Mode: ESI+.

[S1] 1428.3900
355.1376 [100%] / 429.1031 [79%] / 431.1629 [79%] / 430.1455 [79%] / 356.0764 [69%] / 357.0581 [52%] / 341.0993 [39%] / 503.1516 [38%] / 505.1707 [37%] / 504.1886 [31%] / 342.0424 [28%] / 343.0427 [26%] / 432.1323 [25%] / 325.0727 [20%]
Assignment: Reads as siloxane background ion. A better scan would help confirm this. Elutes at 1604 s.

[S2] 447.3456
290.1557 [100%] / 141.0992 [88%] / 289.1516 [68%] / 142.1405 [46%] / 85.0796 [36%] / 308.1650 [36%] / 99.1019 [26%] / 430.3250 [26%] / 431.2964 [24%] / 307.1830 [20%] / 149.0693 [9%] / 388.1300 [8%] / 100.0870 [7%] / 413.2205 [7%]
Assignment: Best ion formula, uncertain: C28H47O4+. A better scan would help confirm this. Much of the strong signal is not assigned to this ion. Elutes at 1609 s.

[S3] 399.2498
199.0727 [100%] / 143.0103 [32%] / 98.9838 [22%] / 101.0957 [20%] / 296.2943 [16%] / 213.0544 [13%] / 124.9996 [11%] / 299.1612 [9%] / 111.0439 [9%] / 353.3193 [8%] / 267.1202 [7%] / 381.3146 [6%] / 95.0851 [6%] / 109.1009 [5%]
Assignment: [M+H]+ of C18H39O7P; probably Tri(butoxyethyl)phosphate, CCCCOCCOP(=O)(OCCOCCCC)OCCOCCCC or a near isomer. Elutes at 1612 s.
Chance of each structure for C18H39O7P [M+H]+: 0.41 Tri(butoxyethyl)phosphate, CCCCOCCOP(=O)(OCCOCCCC)OCCOCCCC; 0.59 something else
Peak assignments: 95.0851: C7H11+; 98.9838: H4O4P+; 101.0957: C6H13O+; 109.1009: C8H13+; 111.0439: C6H7O2+; 124.9996: C2H6O4P+; 143.0103: C2H8O5P+; 199.0727: C6H16O5P+; 299.1612: C12H28O6P+ (C6H12O lost)

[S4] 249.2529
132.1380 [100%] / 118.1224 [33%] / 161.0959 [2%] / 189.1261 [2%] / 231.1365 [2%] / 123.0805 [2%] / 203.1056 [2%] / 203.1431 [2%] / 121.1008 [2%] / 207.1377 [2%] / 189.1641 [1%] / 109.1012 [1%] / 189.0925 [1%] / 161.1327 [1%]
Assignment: Fragments with one fitting formula: 132.1380 C7H18NO+, 118.1224 C6H16NO+. No confident formula. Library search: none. Elutes at 1613 s.

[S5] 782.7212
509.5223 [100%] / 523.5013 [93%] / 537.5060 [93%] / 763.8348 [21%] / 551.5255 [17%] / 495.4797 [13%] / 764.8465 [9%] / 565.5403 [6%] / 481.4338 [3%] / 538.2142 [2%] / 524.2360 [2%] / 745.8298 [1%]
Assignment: Best ion formula, uncertain: C48H96NO6+. A better scan would help confirm this. Much of the strong signal is not assigned to this ion. Elutes at 1649 s.

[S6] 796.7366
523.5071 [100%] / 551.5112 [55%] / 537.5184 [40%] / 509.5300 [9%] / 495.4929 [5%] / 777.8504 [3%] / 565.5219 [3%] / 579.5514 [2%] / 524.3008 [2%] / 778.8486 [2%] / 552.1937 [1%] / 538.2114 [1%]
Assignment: Best ion formula, uncertain: C49H98NO6+. Elutes at 1662 s.
Peak assignments: 509.5300: C34H69O2+; 523.5071: C34H67O3+

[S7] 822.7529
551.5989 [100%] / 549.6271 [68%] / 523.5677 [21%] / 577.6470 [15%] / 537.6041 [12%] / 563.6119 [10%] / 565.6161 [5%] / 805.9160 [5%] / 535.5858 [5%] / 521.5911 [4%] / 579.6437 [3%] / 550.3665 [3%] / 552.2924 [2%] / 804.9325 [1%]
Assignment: Best ion formula, uncertain: C51H100NO6+. A better scan would help confirm this. Elutes at 1671 s.
Peak assignments: 563.6119: C39H79O+

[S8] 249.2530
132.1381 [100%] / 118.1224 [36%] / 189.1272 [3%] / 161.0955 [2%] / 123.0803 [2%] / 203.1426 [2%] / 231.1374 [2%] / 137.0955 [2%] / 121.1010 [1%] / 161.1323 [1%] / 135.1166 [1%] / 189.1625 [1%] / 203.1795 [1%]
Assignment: Fragments with one fitting formula: 132.1381 C7H18NO+, 118.1224 C6H16NO+. No confident formula. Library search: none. Elutes at 1673 s.

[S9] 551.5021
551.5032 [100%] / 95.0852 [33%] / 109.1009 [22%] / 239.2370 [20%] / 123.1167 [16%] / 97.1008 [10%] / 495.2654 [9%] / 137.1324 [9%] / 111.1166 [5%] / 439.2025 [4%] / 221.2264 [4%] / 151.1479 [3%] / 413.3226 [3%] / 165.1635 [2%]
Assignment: The ion is C35H67O4+. Elutes at 1701 s.
Peak assignments: 95.0852: C7H11+; 97.1008: C7H13+; 109.1009: C8H13+; 111.1166: C8H15+; 123.1167: C9H15+; 137.1324: C10H17+; 151.1479: C11H19+; 165.1635: C12H21+; 221.2264: C16H29+; 239.2370: C16H31O+; 551.5032: precursor

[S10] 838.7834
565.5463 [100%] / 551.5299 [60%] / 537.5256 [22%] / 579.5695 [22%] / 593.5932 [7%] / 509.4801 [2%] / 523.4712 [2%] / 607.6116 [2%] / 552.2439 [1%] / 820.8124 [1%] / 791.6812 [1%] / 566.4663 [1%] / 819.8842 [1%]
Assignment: The ion is C52H104NO6+. Elutes at 1708 s.
Peak assignments: 537.5256: C35H69O3+; 579.5695: C38H75O3+

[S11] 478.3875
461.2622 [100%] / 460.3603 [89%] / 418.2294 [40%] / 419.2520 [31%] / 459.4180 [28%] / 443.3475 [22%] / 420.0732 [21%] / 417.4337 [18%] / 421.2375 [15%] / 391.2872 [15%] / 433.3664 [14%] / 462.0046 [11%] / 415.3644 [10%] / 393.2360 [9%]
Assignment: Best ion formula, uncertain: C29H52NO4+. Elutes at 1709 s.

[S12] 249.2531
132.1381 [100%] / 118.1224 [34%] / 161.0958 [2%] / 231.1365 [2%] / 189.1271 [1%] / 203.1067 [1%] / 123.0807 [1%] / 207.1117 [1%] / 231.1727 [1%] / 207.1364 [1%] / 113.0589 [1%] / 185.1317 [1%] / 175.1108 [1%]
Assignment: Fragments with one fitting formula: 132.1381 C7H18NO+, 118.1224 C6H16NO+. No confident formula. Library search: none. Elutes at 1724 s.

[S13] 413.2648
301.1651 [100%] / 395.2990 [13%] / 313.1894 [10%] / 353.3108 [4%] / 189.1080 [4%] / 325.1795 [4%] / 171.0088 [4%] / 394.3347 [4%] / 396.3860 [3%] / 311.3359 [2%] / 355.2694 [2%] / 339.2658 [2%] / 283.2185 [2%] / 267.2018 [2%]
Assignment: The ion is C24H38NaO4+. Another ion of the same compound would help confirm this. Elutes at 1786 s.

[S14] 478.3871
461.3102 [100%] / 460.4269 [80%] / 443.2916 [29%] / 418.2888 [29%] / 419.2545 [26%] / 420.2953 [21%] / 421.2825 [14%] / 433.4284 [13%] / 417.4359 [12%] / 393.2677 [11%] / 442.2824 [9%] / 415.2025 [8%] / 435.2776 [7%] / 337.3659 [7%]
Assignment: Best ion formula, uncertain: C29H52NO4+. A better scan would help confirm this. Much of the strong signal is not assigned to this ion. Elutes at 1789 s.

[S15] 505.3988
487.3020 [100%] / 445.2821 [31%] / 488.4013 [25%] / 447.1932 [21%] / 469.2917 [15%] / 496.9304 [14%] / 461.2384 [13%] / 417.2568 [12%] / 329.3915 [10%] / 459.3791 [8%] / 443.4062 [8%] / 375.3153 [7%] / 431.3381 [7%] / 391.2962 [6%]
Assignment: Best ion formula, uncertain: C30H53N2O4+. A better scan would help confirm this. Elutes at 1794 s.

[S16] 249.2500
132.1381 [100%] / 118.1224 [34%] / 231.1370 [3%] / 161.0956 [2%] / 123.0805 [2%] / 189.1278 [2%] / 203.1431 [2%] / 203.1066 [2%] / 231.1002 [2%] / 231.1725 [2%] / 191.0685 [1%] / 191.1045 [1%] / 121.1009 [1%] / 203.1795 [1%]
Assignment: No confident formula. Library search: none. Elutes at 1804 s.

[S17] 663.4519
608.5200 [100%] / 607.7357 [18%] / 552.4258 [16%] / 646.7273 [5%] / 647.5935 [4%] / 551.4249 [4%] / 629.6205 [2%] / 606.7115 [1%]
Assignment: Best ion formula, uncertain: C42H64O4P+. A better scan would help confirm this. Much of the strong signal is not assigned to this ion. Elutes at 1810 s.

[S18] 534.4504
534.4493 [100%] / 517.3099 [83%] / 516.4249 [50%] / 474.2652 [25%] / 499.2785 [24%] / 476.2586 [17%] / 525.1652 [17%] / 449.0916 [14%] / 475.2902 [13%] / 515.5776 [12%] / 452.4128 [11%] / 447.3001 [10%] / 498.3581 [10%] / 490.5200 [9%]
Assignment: Best ion formula, uncertain: C33H60NO4+. A better scan would help confirm this. Much of the strong signal is not assigned to this ion. Elutes at 1811 s.

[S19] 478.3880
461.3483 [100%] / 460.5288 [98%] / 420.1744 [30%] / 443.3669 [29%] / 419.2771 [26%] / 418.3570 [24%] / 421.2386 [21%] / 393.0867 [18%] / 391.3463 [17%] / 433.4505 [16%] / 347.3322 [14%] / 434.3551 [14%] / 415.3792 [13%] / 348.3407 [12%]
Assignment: Best ion formula, uncertain: C29H52NO4+. Elutes at 1817 s.

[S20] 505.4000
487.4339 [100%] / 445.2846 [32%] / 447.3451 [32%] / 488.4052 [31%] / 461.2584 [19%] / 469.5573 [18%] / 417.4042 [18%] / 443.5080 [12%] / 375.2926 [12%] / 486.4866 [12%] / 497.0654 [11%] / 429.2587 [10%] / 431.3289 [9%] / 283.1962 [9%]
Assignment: Best ion formula, uncertain: C30H53N2O4+. A better scan would help confirm this. Elutes at 1823 s.

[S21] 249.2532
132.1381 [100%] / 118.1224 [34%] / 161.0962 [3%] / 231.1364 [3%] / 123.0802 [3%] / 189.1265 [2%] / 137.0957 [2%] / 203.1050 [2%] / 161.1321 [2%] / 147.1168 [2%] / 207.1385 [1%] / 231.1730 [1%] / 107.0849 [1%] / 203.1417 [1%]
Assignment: Fragments with one fitting formula: 132.1381 C7H18NO+, 118.1224 C6H16NO+. No confident formula. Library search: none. Elutes at 1830 s.

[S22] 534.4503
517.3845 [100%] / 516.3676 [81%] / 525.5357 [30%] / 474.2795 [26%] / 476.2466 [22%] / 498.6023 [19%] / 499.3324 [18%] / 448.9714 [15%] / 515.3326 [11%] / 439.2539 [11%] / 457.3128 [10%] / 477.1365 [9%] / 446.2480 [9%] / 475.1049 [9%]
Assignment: Best ion formula, uncertain: C33H60NO4+. A better scan would help confirm this. Much of the strong signal is not assigned to this ion. Elutes at 1865 s.

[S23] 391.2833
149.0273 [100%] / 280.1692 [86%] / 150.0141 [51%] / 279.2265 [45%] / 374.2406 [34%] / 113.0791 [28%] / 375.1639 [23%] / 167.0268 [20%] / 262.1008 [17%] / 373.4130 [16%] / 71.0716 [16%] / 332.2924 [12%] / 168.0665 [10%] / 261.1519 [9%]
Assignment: Best ion formula, uncertain: C24H39O4+. Much of the strong signal is not assigned to this ion. Elutes at 1870 s.

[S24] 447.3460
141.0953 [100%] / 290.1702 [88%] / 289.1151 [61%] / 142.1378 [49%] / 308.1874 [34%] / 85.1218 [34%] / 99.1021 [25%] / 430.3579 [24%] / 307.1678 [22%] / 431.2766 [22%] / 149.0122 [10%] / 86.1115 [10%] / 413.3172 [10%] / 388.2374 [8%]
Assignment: Best ion formula, uncertain: C28H47O4+. A better scan would help confirm this. Much of the strong signal is not assigned to this ion. Elutes at 1872 s.

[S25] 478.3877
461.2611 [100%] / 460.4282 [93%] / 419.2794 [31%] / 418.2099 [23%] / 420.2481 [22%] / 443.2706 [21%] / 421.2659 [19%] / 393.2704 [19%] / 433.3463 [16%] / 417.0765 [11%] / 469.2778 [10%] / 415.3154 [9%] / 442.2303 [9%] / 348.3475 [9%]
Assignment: Best ion formula, uncertain: C29H52NO4+. A better scan would help confirm this. Much of the strong signal is not assigned to this ion. Elutes at 1873 s.

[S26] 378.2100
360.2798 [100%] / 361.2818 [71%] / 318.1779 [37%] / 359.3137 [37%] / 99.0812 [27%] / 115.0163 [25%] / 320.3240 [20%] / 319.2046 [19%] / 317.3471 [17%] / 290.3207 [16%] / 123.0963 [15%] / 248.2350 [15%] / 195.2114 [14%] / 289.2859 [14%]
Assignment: Fragments with one fitting formula: 99.0812 C6H11O+. No confident formula. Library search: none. Elutes at 1878 s.

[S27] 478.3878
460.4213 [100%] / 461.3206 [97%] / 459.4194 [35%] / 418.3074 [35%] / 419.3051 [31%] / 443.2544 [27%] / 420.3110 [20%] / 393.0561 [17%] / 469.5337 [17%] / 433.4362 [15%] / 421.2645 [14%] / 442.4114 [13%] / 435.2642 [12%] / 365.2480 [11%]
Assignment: Best ion formula, uncertain: C29H52NO4+. A better scan would help confirm this. Elutes at 1896 s.

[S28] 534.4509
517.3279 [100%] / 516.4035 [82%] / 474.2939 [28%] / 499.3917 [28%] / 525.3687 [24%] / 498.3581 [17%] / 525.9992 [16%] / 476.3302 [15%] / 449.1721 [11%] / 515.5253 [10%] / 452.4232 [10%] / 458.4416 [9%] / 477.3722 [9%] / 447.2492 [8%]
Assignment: Best ion formula, uncertain: C33H60NO4+. Much of the strong signal is not assigned to this ion. Elutes at 1904 s.

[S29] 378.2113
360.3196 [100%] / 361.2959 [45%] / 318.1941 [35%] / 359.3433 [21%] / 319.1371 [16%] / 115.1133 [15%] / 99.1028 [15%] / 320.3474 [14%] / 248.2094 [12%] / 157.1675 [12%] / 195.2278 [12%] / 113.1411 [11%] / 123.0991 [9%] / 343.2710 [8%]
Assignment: Mass differences fit C3H9N to 319.1371. No confident formula. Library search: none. Elutes at 1906 s.

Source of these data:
MS platform: LTQ Velos ETD
This injection: method: LC-MS/MS lipidomics, positive mode; run type: blank
Study: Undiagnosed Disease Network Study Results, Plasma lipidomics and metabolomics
